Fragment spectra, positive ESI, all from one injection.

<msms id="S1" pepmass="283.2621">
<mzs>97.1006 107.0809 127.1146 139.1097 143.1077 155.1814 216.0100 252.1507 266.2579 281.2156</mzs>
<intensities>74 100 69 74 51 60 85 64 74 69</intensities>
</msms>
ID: Composition C18H35O2+; not identified further. A better scan would help confirm this. Some main peaks are unassigned, so the spectrum may be mixed. Retention 409 s.

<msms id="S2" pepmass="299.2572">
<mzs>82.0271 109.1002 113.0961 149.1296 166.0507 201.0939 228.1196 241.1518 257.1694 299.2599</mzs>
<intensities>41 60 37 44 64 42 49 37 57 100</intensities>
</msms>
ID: Best ion formula, uncertain: C18H35O3+. Some main peaks are unassigned, so the spectrum may be mixed. Retention 410 s.

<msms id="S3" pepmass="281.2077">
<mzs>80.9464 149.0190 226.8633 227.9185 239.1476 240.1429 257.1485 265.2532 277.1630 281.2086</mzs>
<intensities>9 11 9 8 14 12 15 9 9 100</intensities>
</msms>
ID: Best ion formula, uncertain: C15H30NaO3+. Another ion of the same compound would help confirm this. Retention 410 s.

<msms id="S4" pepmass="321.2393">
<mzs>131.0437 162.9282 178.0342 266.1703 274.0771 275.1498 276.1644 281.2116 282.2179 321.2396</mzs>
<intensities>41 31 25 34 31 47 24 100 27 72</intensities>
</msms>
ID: Best ion formula, uncertain: C18H34NaO3+. Another ion of the same compound would help confirm this. Some main peaks are unassigned, so the spectrum may be mixed. Retention 410 s.

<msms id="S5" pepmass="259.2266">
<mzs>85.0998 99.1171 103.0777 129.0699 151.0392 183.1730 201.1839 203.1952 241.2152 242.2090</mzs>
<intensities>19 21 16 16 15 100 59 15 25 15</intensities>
<label>"C6H13+ loss of C9H18O3" "C7H15+ loss of C8H16O3" "" "" "" "C12H23O+ loss of C3H8O2" "C12H25O2+ loss of C3H6O" "" "C15H29O2+ loss of H2O" ""</label>
</msms>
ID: Ion C15H31O3+, likely [M+H]+ of C15H30O3; structure open. Retention 413 s.
Ranked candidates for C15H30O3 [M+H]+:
- 2-hydroxypropyl dodecanoate, CCCCCCCCCCCC(=O)OCC(C)O 18%
- not listed 82%

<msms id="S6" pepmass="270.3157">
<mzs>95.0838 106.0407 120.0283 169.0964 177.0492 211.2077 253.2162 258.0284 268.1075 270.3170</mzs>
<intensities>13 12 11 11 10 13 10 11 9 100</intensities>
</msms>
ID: Composition C18H40N+; not identified further. Retention 414 s.

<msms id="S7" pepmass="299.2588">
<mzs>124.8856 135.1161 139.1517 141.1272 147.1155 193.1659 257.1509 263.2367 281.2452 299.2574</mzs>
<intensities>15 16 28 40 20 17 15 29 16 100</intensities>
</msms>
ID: Best ion formula, uncertain: C18H35O3+. Some main peaks are unassigned, so the spectrum may be mixed. Retention 415 s.

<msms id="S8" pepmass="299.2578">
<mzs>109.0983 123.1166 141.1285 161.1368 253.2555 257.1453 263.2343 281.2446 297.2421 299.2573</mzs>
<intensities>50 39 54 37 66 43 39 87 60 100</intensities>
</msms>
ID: Composition C18H35O3+; not identified further. Some main peaks are unassigned, so the spectrum may be mixed. Retention 415 s.

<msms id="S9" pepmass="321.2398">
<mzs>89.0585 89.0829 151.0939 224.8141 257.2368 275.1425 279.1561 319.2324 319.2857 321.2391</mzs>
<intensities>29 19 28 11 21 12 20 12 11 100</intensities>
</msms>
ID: Best ion formula, uncertain: C18H34NaO3+. Another ion of the same compound would help confirm this. Some main peaks are unassigned, so the spectrum may be mixed. Retention 415 s.

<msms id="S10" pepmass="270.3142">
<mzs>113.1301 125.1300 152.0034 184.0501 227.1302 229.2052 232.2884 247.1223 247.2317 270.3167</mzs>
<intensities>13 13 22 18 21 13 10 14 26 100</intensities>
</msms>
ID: Composition C18H40N+; not identified further. A better scan would help confirm this. Some main peaks are unassigned, so the spectrum may be mixed. Retention 416 s.

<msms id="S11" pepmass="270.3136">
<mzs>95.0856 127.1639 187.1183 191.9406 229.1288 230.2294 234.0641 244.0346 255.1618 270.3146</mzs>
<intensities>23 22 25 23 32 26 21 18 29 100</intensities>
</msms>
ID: Composition C18H40N+; not identified further. A better scan would help confirm this. Some main peaks are unassigned, so the spectrum may be mixed. Retention 417 s.

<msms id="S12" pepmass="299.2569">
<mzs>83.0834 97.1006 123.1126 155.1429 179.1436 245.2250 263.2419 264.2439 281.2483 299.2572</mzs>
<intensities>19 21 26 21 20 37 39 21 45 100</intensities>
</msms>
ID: Best ion formula, uncertain: C18H35O3+. Some main peaks are unassigned, so the spectrum may be mixed. Retention 418 s.

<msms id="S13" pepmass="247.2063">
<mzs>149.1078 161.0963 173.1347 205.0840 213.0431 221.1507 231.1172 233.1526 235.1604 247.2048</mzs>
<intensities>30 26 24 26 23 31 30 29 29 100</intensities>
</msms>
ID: Composition C17H27O+; not identified further. A better scan would help confirm this. Some main peaks are unassigned, so the spectrum may be mixed. Retention 423 s.

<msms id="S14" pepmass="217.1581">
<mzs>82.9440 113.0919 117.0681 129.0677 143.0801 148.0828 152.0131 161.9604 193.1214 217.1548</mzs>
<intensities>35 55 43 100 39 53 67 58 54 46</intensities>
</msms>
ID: Composition C15H21O+; not identified further. A better scan would help confirm this. Some main peaks are unassigned, so the spectrum may be mixed. Retention 423 s.

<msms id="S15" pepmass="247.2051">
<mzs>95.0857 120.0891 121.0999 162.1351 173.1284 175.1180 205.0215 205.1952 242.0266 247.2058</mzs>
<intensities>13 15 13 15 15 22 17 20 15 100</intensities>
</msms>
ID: Composition C17H27O+; not identified further. A better scan would help confirm this. Retention 424 s.

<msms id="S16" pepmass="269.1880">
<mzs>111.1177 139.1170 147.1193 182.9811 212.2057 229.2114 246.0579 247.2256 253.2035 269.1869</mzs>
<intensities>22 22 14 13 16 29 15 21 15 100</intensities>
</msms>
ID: Best ion formula, uncertain: C17H26NaO+. Another ion of the same compound would help confirm this. Retention 428 s.

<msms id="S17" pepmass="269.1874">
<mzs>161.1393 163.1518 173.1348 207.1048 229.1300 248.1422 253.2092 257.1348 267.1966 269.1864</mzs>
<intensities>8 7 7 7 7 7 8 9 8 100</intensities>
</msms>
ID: Best ion formula, uncertain: C17H26NaO+. Another ion of the same compound would help confirm this. Retention 429 s.

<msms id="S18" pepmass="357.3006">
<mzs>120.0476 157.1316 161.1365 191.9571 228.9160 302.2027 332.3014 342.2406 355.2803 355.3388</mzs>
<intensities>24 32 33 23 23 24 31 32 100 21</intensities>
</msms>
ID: Best ion formula, uncertain: C21H41O4+. Some main peaks are unassigned, so the spectrum may be mixed. Retention 438 s.

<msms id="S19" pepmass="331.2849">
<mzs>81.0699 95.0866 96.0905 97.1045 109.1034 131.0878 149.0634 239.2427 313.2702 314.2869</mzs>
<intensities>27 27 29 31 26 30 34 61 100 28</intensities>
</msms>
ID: Composition C19H39O4+; not identified further. Some main peaks are unassigned, so the spectrum may be mixed. Retention 442 s.

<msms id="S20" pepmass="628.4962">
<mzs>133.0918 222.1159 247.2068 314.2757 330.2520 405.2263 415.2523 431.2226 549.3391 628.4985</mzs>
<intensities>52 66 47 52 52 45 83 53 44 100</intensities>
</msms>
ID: No formula scored well. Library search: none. Retention 448 s.

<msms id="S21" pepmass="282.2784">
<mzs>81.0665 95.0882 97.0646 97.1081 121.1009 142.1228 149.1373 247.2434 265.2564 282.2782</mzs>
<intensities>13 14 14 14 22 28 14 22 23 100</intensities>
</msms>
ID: Composition C18H36NO+; not identified further. Retention 449 s.

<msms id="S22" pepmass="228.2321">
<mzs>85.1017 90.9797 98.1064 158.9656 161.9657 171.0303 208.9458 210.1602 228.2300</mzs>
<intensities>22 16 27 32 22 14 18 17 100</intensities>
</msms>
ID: Best ion formula, uncertain: C14H30NO+. A better scan would help confirm this. Retention 451 s.

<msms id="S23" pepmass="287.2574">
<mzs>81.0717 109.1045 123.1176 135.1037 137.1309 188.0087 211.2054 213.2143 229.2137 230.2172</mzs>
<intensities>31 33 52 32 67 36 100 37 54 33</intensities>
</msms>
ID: Best ion formula, uncertain: C17H35O3+. Some main peaks are unassigned, so the spectrum may be mixed. Retention 454 s.

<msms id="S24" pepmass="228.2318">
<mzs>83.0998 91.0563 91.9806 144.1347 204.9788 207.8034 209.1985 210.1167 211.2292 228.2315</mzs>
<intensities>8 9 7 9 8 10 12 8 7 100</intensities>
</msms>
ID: Best ion formula, uncertain: C14H30NO+. A better scan would help confirm this. Retention 455 s.

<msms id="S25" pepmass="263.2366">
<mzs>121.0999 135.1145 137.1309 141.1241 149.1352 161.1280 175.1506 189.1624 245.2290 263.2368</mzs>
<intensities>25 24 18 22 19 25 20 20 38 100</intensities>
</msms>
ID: Composition C18H31O+; not identified further. May be an in-source fragment. Retention 455 s.

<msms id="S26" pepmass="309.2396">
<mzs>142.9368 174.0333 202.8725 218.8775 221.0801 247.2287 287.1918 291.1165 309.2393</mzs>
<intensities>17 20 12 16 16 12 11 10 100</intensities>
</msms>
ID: Composition C17H34NaO3+; not identified further. Another ion of the same compound would help confirm this. Retention 457 s.

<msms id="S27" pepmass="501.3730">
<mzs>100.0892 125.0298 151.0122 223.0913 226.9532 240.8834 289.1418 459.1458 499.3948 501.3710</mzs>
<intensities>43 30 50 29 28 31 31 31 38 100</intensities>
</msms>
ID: Best ion formula, uncertain: C26H54NaO7+. Another ion of the same compound would help confirm this. Some main peaks are unassigned, so the spectrum may be mixed. Retention 459 s.

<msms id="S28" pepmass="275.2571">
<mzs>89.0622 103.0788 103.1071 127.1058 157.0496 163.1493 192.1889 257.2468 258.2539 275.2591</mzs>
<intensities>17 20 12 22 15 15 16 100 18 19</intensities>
<label>"" "" "" "" "" "" "" "C16H33O2+ loss of H2O" "" "precursor"</label>
</msms>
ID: Ion C16H35O3+, likely [M+H]+ of C16H34O3; structure open. A better scan would help confirm this. Retention 472 s.

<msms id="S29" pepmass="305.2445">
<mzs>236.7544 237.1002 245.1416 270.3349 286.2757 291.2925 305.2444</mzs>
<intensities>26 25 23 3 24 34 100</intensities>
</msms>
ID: Best ion formula, uncertain: C18H34NaO2+. Another ion of the same compound would help confirm this. Some main peaks are unassigned, so the spectrum may be mixed. Retention 480 s.

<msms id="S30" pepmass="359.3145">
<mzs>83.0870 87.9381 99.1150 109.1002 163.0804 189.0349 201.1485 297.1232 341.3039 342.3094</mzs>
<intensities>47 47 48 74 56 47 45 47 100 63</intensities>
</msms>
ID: Composition C21H43O4+; not identified further. Some main peaks are unassigned, so the spectrum may be mixed. Retention 482 s.

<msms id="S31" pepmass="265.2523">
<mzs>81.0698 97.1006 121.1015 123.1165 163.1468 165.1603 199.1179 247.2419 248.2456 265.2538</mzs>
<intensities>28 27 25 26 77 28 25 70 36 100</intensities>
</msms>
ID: Composition C18H33O+; not identified further. Some main peaks are unassigned, so the spectrum may be mixed. Retention 483 s.

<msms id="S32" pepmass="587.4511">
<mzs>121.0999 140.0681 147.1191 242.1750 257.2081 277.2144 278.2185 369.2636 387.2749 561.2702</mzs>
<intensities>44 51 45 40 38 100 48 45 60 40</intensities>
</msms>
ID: No formula scored well. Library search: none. Retention 484 s.

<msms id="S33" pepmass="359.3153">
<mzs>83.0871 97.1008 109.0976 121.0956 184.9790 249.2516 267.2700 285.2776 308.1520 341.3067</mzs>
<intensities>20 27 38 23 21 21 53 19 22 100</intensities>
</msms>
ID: Tentatively the lipid MG 18:0 (C21H42O4, [M+H]+). Retention 488 s.

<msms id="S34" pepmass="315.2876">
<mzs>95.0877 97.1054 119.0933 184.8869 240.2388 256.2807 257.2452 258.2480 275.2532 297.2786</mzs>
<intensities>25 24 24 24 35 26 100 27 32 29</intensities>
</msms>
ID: Composition C19H39O3+; not identified further. A better scan would help confirm this. Some main peaks are unassigned, so the spectrum may be mixed. Retention 495 s.

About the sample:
Source given for the study: Homo sapiens
MS platform: maXis
Material: personal beauty product
Method: UPLC-Q-TOF maXis positive mode
Project: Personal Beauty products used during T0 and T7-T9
